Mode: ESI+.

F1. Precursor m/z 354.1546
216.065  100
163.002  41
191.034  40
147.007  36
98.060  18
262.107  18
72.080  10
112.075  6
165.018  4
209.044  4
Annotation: Best ion formula, uncertain: C17H24NO7+. Another ion of the same compound would help confirm this. It comes off at 405 s.
Peak formulas, by exact mass: 72.080 C4H10N+; 98.060 C5H8NO+; 112.075 C6H10NO+; 165.018 C8H5O4+; 191.034 C10H7O4+; 209.044 C10H9O5+; 262.107 C14H16NO4+

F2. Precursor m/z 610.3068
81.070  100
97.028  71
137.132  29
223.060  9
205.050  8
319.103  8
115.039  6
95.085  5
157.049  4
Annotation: Best ion formula, uncertain: C27H48NO14+. It comes off at 408 s.
Peak formulas, by exact mass: 81.070 C6H9+; 95.085 C7H11+; 97.028 C5H5O2+; 115.039 C5H7O3+; 137.132 C10H17+; 157.049 C7H9O4+; 205.050 C11H9O4+; 223.060 C11H11O5+; 319.103 C13H19O9+

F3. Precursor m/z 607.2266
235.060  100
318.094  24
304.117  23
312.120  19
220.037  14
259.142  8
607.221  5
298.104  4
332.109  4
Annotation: Best ion formula, uncertain: C30H36N2NaO10+. Another ion of the same compound would help confirm this. It comes off at 408 s.
Peak formulas, by exact mass: 220.037 C12H7NNaO2+; 235.060 C12H11O5+; 259.142 C13H20N2NaO2+; 298.104 C15H17NNaO4+; 304.117 C16H18NO5+; 312.120 C16H19NNaO4+; 318.094 C14H17NNaO6+; 332.109 C15H19NNaO6+; 607.221 C30H36N2NaO10+ precursor

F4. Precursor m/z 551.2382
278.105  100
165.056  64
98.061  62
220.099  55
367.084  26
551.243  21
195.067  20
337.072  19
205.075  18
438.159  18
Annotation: Likely formula C30H34N2O8 ([M+H]+, ion C30H35N2O8+). This scan alone may not settle the call. It comes off at 409 s.
Peak formulas, by exact mass: 98.061 C5H8NO+; 195.067 C13H9NO+•; 205.075 C14H9N2+; 220.099 C15H12N2+•; 278.105 C17H14N2O2+•; 551.243 C30H35N2O8+ precursor

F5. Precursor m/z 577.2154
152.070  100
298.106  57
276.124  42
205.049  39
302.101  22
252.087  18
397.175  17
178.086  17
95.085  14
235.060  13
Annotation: Low-mass fragments fit 152.070 C8H10NO2+, 95.085 C7H11+. Candidate ion formulas, none certain: C29H34N2NaO9+, score 0.16. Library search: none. It comes off at 411 s.

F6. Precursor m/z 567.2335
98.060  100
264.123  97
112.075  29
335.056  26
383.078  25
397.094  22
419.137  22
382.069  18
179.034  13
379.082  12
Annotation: Low-mass fragments fit 112.075 C6H10NO+, 98.060 C5H8NO+. Formula: undetermined. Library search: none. It comes off at 412 s.

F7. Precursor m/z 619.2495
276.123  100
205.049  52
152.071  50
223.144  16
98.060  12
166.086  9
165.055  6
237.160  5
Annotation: Low-mass fragments fit 166.086 C9H12NO2+, 152.071 C8H10NO2+, 98.060 C5H8NO+. Candidate ion formulas, none certain: C30H39N2O12+, score 0.27. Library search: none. It comes off at 412 s.

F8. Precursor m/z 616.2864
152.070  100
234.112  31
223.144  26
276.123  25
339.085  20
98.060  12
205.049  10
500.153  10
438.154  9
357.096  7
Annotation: Low-mass fragments fit 152.070 C8H10NO2+, 98.060 C5H8NO+. Candidate ion formulas, none certain: C31H42N3O10+, score 0.20. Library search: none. It comes off at 413 s.

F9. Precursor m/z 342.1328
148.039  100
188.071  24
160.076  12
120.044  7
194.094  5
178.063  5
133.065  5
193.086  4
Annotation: Best ion formula, uncertain: C19H20NO5+. It comes off at 417 s.
Peak formulas, by exact mass: 120.044 C7H6NO+; 133.065 C9H9O+; 148.039 C8H6NO2+; 160.076 C10H10NO+; 188.071 C11H10NO2+; 193.086 C11H13O3+

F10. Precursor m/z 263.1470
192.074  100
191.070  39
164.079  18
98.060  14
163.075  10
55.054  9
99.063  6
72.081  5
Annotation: The ion is C15H20NO3+. The selected precursor is its M+1 isotope peak. It comes off at 420 s.

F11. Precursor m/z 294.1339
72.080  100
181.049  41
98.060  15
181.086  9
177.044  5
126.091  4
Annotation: Best ion formula, uncertain: C15H20NO5+. It comes off at 420 s.
Peak formulas, by exact mass: 72.080 C4H10N+; 98.060 C5H8NO+; 126.091 C7H12NO+; 181.049 C9H9O4+; 181.086 C10H13O3+

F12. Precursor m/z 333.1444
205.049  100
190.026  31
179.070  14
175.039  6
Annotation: Best ion formula, uncertain: C17H21N2O5+. It comes off at 421 s.
Peak formulas, by exact mass: 175.039 C10H7O3+; 179.070 C10H11O3+; 190.026 C10H6O4+•; 205.049 C11H9O4+

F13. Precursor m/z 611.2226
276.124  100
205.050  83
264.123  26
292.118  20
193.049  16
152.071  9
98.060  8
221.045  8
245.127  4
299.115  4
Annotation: Low-mass fragments fit 152.071 C8H10NO2+, 98.060 C5H8NO+. Formula: undetermined. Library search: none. It comes off at 422 s.

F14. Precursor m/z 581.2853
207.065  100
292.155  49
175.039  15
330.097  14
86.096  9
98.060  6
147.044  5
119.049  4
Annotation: Low-mass fragments fit 98.060 C5H8NO+, 86.096 C5H12N+. Candidate ion formulas, none certain: C32H41N2O8+, score 0.23. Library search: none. It comes off at 422 s.

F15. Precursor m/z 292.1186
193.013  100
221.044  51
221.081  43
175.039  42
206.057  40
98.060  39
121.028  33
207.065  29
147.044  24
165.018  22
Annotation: Likely formula C15H17NO5 ([M+H]+, ion C15H18NO5+). This scan alone may not settle the call. It comes off at 424 s.
Peak formulas, by exact mass: 98.060 C5H8NO+; 121.028 C7H5O2+; 147.044 C9H7O2+; 165.018 C8H5O4+; 175.039 C10H7O3+; 193.013 C9H5O5+; 206.057 C11H10O4+•; 207.065 C11H11O4+; 221.044 C11H9O5+; 221.081 C12H13O4+

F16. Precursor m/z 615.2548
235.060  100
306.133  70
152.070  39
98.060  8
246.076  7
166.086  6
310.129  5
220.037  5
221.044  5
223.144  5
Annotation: Low-mass fragments fit 166.086 C9H12NO2+, 152.070 C8H10NO2+, 98.060 C5H8NO+. Candidate ion formulas, none certain: C31H39N2O11+, score 0.25. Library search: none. It comes off at 424 s.

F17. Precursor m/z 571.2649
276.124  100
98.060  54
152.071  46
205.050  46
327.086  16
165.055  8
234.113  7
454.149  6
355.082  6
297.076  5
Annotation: Low-mass fragments fit 152.071 C8H10NO2+, 98.060 C5H8NO+. Formula: undetermined. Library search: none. It comes off at 428 s.

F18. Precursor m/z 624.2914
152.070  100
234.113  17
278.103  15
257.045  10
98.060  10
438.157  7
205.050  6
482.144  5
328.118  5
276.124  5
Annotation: Low-mass fragments fit 152.070 C8H10NO2+, 98.060 C5H8NO+. Formula: undetermined. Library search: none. It comes off at 431 s.

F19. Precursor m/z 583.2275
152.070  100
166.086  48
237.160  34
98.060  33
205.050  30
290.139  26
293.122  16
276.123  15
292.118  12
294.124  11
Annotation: Likely formula C15H17NO5 ([2M+H]+, ion C30H35N2O10+). Another ion of the same compound would help confirm this. It comes off at 431 s.
Peak formulas, by exact mass: 98.060 C5H8NO+; 152.070 C8H10NO2+; 166.086 C9H12NO2+; 205.050 C11H9O4+; 237.160 C13H21N2O2+; 276.123 C15H18NO4+; 290.139 C16H20NO4+; 292.118 C15H18NO5+; 293.122 C12H21O8+; 294.124 C19H18O3+•

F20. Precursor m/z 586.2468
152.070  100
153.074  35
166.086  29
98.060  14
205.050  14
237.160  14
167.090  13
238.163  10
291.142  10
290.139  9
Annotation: Low-mass fragments fit 166.086 C9H12NO2+, 152.070 C8H10NO2+, 98.060 C5H8NO+. Formula: undetermined. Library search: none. It comes off at 431 s.

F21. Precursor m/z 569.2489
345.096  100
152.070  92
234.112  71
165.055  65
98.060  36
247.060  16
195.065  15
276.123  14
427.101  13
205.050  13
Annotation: Low-mass fragments fit 152.070 C8H10NO2+, 98.060 C5H8NO+. Candidate ion formulas, none certain: C30H37N2O9+, score 0.34. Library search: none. It comes off at 431 s.

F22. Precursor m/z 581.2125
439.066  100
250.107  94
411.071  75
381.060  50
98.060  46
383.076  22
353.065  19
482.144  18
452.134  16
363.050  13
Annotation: Low-mass fragments fit 98.060 C5H8NO+. Candidate ion formulas, none certain: C30H33N2O10+, score 0.27. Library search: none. It comes off at 432 s.

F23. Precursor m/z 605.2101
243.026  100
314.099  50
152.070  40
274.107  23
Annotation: Likely formula C15H17NO5 ([2M+Na]+, ion C30H34N2NaO10+). Another ion of the same compound would help confirm this. It comes off at 433 s.
Peak formulas, by exact mass: 152.070 C8H10NO2+; 243.026 C11H8NaO5+; 274.107 C15H16NO4+; 314.099 C15H17NNaO5+

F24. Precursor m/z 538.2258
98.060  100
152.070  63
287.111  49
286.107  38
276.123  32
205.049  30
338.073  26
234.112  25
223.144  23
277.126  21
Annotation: Low-mass fragments fit 152.070 C8H10NO2+, 98.060 C5H8NO+. Formula: undetermined. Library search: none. It comes off at 434 s.

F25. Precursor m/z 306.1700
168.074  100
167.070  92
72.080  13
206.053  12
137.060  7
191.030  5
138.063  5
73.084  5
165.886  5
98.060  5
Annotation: Best ion formula, uncertain: C17H24NO4+. Some main peaks are unassigned, so the spectrum may be mixed. It comes off at 435 s.

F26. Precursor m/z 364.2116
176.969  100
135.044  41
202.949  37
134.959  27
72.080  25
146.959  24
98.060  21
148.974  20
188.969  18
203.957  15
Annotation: Likely formula C20H29NO5 ([M+H]+, ion C20H30NO5+). Some main peaks are unassigned, so the spectrum may be mixed. It comes off at 439 s.

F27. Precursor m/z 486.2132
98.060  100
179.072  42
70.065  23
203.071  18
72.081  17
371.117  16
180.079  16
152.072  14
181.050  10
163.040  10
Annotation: Low-mass fragments fit 98.060 C5H8NO+, 72.081 C4H10N+, 70.065 C4H8N+. Possible markers: 70.065 (proline immonium). Formula: undetermined. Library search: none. It comes off at 439 s.

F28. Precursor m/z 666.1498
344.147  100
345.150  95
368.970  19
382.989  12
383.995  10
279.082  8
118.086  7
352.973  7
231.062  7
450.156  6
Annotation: Low-mass fragments fit 118.086 C5H12NO2+. Formula: undetermined. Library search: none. It comes off at 445 s.

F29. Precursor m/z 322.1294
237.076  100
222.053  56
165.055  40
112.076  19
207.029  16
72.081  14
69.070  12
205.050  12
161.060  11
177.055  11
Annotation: Low-mass fragments fit 112.076 C6H10NO+, 72.081 C4H10N+, 69.070 C5H9+. Candidate ion formulas, none certain: C16H20NO6+, score 0.49. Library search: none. It comes off at 446 s.

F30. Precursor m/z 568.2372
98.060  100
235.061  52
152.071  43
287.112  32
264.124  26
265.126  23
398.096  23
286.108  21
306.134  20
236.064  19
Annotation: Low-mass fragments fit 152.071 C8H10NO2+, 98.060 C5H8NO+. Formula: undetermined. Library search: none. It comes off at 446 s.

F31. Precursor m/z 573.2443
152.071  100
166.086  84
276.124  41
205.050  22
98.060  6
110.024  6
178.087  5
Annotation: Low-mass fragments fit 166.086 C9H12NO2+, 152.071 C8H10NO2+, 110.024 C5H4NO2+, 98.060 C5H8NO+. Candidate ion formulas, none certain: C29H37N2O10+, score 0.37. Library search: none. It comes off at 447 s.

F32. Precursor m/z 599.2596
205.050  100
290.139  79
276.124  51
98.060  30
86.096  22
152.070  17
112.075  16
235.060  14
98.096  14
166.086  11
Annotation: Low-mass fragments fit 166.086 C9H12NO2+, 152.070 C8H10NO2+, 112.075 C6H10NO+, 98.096 C6H12N+, 98.060 C5H8NO+, 86.096 C5H12N+. Possible markers: 86.096 (leucine or isoleucine immonium). Formula: undetermined. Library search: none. It comes off at 447 s.

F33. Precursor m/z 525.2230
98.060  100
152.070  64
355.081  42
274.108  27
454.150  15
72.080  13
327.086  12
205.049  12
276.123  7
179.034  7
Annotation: Candidate ion formulas, none certain: C28H33N2O8+, score 0.56. If C28H33N2O8+: fragments: 454.150 C24H24NO8+, 355.081 C19H15O7+, 327.086 C18H15O6+, 276.123 C15H18NO4+, 205.049 C11H9O4+, 179.034 C9H7O4+, 152.070 C8H10NO2+, 98.060 C5H8NO+, 72.080 C4H10N+. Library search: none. It comes off at 447 s.

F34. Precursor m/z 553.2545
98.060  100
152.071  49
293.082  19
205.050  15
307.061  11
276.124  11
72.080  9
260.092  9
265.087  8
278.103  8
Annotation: Low-mass fragments fit 152.071 C8H10NO2+, 98.060 C5H8NO+, 72.080 C4H10N+. Formula: undetermined. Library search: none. It comes off at 449 s.

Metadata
Sample origin: Piper
MS platform: Orbitrap ID-X
Preparation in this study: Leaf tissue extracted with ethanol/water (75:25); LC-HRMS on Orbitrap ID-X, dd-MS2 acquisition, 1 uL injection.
Material: leaf
Method: LC-HRMS Orbitrap ID-X, dd-MS2, 1 uL injection
Extract: ethanol/water 75:25
Study: Piper Plants LC-HRMS Screening
Keywords: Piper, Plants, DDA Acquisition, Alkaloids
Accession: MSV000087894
